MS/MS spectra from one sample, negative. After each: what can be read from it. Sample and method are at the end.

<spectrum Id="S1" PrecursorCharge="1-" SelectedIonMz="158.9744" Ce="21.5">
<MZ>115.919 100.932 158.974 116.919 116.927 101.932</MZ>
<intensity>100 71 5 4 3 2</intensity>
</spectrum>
Likely inorganic or metal-containing ion. It comes off at 2.4 min.

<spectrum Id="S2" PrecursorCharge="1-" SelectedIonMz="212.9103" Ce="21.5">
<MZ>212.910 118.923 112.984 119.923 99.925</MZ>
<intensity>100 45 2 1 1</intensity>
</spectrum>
Likely inorganic or metal-containing ion. It comes off at 2.4 min.

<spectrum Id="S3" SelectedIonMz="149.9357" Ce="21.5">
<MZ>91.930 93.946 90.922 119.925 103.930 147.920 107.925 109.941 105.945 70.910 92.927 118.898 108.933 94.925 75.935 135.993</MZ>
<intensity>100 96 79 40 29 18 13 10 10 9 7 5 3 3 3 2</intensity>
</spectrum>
Likely inorganic or metal-containing ion. It comes off at 2.4 min.

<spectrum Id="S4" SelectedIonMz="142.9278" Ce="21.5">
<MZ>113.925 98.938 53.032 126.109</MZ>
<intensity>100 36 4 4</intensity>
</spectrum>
Likely inorganic or metal-containing ion. It comes off at 2.4 min.

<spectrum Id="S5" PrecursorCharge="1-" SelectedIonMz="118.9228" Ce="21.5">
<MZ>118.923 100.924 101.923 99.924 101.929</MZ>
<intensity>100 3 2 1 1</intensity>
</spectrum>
Likely inorganic or metal-containing ion. It comes off at 2.4 min.

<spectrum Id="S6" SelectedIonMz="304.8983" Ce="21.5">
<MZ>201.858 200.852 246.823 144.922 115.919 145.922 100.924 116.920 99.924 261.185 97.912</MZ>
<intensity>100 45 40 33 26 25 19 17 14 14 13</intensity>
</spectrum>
Likely inorganic or metal-containing ion. It comes off at 2.4 min.

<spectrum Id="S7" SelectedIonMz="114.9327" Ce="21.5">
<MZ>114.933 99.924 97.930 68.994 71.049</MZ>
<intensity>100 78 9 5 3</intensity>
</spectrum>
Likely inorganic or metal-containing ion. This scan alone may not settle the call. It comes off at 2.5 min.

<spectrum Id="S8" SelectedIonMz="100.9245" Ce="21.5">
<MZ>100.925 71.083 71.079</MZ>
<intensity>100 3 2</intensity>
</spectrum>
Likely inorganic or metal-containing ion. This scan alone may not settle the call. The spectrum may be mixed. It comes off at 2.5 min.

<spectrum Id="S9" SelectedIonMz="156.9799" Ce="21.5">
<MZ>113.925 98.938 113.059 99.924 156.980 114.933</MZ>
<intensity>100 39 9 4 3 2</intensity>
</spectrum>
Likely inorganic or metal-containing ion. It comes off at 2.5 min.

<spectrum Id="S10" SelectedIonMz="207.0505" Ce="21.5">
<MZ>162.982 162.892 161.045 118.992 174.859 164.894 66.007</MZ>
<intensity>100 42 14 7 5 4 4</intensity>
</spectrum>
Likely inorganic or metal-containing ion. The spectrum may be mixed. It comes off at 2.5 min.

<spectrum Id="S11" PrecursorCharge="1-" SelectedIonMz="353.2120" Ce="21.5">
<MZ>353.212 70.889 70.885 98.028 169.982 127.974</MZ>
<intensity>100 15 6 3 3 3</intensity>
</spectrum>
The ion is C23H29O3-. This scan alone may not settle the call. It comes off at 2.5 min.

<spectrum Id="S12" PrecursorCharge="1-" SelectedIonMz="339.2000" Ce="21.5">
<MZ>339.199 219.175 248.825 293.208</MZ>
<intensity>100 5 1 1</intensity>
<assignment>"C19H31O3S- (precursor)" "C15H23O-" "" ""</assignment>
</spectrum>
Ion C19H31O3S-, likely [M-H]- of C19H32O3S; structure open. This scan alone may not settle the call. It comes off at 2.5 min.

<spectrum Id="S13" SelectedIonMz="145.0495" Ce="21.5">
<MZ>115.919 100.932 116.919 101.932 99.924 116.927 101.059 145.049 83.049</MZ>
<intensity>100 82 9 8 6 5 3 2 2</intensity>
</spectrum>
Likely inorganic or metal-containing ion. The spectrum may be mixed. It comes off at 2.5 min.

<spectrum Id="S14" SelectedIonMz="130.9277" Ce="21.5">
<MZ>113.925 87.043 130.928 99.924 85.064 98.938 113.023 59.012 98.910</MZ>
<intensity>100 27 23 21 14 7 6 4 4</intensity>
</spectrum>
Likely inorganic or metal-containing ion. The spectrum may be mixed. It comes off at 2.5 min.

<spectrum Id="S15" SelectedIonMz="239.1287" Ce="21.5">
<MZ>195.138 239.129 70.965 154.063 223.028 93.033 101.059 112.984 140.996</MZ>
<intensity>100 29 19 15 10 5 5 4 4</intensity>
<assignment>"C12H19O2- loss of CO2" "C13H19O4- (precursor)" "" "C8H10O3-•" "" "" "" "" ""</assignment>
</spectrum>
Ion C13H19O4-, likely [M-H]- of C13H20O4; structure open. This scan alone may not settle the call. It comes off at 2.5 min.

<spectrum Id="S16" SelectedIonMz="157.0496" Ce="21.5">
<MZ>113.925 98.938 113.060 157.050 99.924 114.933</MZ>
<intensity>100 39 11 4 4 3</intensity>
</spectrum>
Likely inorganic or metal-containing ion. The spectrum may be mixed. It comes off at 2.5 min.

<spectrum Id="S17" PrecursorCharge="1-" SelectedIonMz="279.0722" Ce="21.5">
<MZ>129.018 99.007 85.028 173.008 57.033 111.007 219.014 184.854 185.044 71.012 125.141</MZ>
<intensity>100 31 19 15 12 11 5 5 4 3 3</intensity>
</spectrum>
The ion is C10H15O9-. It comes off at 2.5 min.

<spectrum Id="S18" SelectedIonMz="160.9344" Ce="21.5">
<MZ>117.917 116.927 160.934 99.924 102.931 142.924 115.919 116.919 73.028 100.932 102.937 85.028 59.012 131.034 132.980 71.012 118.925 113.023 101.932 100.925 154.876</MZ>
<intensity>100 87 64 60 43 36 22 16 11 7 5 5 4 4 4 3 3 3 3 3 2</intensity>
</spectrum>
Likely inorganic or metal-containing ion. The spectrum may be mixed. It comes off at 2.5 min.

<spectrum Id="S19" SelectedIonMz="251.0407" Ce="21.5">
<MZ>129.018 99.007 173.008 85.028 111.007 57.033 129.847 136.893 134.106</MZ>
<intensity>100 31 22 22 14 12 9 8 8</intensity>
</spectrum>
The ion is C8H11O9-. It comes off at 2.5 min.

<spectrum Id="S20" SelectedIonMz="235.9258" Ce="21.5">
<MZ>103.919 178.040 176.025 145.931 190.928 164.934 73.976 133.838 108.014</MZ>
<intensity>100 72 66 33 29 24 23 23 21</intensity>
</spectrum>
Likely inorganic or metal-containing ion. It comes off at 2.5 min.

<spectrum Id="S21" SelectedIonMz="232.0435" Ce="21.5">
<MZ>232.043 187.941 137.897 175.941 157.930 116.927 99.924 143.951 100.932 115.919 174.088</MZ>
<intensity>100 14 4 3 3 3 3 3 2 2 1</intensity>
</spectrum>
Likely inorganic or metal-containing ion. It comes off at 2.5 min.

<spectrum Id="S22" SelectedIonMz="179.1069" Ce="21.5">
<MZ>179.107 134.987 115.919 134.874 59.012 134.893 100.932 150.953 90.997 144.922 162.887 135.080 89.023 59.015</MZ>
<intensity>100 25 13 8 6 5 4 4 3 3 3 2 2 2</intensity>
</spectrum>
Likely inorganic or metal-containing ion. It comes off at 2.5 min.

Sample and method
Species: Solanum lycopersicum
Mass spectrometer: Thermo Q Exactive Plus Orbitrap
Treatment: hypoxia (48 h waterlogging)
Extract: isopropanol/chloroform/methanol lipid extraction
Method: C30 reversed phase, negative mode
Material: roots
Strain: Moneymaker
Sample: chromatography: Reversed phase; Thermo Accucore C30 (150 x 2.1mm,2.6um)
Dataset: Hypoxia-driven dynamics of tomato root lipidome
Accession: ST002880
